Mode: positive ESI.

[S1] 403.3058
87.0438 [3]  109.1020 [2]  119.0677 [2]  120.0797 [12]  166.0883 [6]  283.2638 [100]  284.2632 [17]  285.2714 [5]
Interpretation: Formula candidates: C22H43O6+ (33% of fragment height). Retention 7.5 min.

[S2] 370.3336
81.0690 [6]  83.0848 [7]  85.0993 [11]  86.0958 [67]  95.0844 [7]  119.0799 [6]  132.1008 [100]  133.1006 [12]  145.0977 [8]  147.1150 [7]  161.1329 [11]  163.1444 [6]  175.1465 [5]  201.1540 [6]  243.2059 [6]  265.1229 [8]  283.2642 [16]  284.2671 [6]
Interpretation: By mass alone: 161.1329 C12H17+, 133.1006 C10H13+, 86.0958 C5H12N+, 83.0848 C6H11+. Often a marker: 86.0958 (leucine or isoleucine immonium); isomers are possible. Retention 7.5 min.

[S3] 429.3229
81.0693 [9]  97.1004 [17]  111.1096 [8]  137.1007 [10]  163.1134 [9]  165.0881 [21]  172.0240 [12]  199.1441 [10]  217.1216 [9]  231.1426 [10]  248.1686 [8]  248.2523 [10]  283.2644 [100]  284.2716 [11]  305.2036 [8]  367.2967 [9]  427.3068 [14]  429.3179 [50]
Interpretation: Ion formula probably C24H45O6+. A better scan would help confirm this. Retention 7.5 min.

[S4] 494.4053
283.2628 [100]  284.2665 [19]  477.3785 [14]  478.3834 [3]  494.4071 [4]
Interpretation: Composition C26H56NO7+; not identified further. Much of the strong signal is not assigned to this ion. Retention 7.6 min.

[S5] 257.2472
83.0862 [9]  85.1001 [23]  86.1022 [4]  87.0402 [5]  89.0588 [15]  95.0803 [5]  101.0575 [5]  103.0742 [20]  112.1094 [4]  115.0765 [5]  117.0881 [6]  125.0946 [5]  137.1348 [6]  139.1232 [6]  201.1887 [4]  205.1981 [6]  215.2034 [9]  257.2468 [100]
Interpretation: Likely formula C16H32O2 ([M+H]+, ion C16H33O2+). Retention 7.6 min.

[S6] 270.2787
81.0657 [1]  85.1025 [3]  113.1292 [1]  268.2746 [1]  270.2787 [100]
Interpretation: Ion formula probably C17H36NO+. Retention 7.6 min.

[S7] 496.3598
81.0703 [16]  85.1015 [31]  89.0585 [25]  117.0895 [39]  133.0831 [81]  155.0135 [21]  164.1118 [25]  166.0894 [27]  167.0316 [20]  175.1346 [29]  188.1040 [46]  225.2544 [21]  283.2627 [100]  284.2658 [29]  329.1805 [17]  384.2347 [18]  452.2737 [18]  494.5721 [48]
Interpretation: By mass alone: 85.1015 C6H13+, 81.0703 C6H9+. Retention 7.7 min.

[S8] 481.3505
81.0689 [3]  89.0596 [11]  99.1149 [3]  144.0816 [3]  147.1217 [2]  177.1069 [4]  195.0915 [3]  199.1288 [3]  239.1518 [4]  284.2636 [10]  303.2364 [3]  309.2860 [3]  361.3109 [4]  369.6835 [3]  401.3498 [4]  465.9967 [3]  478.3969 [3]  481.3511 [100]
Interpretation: Ion formula probably C26H50NaO6+. Another ion of the same compound would help confirm this. Retention 7.7 min.

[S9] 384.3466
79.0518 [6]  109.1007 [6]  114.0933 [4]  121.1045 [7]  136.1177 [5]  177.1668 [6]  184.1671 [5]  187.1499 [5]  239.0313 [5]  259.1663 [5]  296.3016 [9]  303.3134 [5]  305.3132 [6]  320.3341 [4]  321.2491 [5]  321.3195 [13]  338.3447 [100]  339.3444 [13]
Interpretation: Ion formula probably C23H46NO3+. Retention 7.7 min.

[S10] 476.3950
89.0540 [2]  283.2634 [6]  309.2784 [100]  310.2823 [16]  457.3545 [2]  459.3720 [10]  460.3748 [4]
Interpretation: Composition C26H54NO6+; not identified further. Much of the strong signal is not assigned to this ion. Retention 7.7 min.

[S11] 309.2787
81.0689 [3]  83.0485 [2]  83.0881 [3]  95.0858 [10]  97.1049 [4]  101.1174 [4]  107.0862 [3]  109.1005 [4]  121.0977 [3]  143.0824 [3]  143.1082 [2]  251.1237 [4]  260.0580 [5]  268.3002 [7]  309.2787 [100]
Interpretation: Tentatively the lipid FA 20:2 (C20H36O2, [M+H]+). Retention 7.7 min.

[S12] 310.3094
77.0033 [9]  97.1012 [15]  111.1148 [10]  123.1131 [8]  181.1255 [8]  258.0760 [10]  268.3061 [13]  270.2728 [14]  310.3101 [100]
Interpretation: Composition C20H40NO+; not identified further. A better scan would help confirm this. Retention 7.8 min.

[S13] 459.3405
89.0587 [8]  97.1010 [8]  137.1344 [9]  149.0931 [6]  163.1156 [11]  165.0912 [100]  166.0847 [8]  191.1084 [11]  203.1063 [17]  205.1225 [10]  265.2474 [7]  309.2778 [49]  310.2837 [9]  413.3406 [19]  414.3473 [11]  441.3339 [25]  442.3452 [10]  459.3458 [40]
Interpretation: By mass alone: 165.0912 C10H13O2+, 97.1010 C7H13+. Retention 7.8 min.

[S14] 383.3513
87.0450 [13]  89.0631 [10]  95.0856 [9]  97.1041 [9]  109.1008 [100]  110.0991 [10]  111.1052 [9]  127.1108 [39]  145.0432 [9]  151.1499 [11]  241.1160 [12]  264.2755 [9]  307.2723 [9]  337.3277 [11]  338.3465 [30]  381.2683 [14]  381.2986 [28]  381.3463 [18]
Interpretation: Composition C24H47O3+; not identified further. Retention 7.8 min.

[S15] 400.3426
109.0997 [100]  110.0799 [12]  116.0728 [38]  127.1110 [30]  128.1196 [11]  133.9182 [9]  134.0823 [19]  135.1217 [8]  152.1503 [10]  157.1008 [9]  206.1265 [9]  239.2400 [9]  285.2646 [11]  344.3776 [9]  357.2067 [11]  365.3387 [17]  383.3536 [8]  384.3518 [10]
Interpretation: Ion formula probably C23H46NO4+. Much of the strong signal is not assigned to this ion. Retention 7.8 min.

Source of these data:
Organism: Homo sapiens
MS platform: maXis
Study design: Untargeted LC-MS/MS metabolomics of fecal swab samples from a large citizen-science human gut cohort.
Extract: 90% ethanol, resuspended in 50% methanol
Material: feces
Clinical group: unhealthy (not otherwise specified)
Project: AmericanGut3K dataset
Keywords: Fecal
